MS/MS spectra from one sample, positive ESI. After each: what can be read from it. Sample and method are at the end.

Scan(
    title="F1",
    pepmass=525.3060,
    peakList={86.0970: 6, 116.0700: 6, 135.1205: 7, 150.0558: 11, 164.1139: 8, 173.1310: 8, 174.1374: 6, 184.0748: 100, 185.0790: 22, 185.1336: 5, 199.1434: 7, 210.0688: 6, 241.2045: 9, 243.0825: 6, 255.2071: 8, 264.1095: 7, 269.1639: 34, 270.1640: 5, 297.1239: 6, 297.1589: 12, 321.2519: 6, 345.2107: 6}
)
Small ions: 116.0700 C5H10NO2+, 86.0970 C5H12N+. Retention 6.1 min.

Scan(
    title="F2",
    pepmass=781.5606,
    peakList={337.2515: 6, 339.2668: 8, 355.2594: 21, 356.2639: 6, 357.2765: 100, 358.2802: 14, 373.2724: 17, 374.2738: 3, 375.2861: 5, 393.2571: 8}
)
Tentative composition C48H77O8+. Another ion of the same compound would help confirm this. Retention 6.3 min.

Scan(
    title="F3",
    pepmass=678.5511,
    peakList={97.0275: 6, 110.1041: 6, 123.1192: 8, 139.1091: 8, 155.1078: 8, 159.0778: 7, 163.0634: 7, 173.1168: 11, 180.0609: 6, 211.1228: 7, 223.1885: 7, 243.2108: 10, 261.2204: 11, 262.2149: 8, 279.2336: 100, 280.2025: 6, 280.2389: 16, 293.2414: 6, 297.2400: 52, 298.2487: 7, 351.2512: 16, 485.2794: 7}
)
Small ions: 155.1078 C9H15O2+. Retention 6.8 min.

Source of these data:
Sample origin: Mus musculus
MS platform: maXis 4G
Sample: extract: methanol-water (7:3); material: feces; treatment: glycocholic acid gavage
Dataset: Bile acids gavage experiment
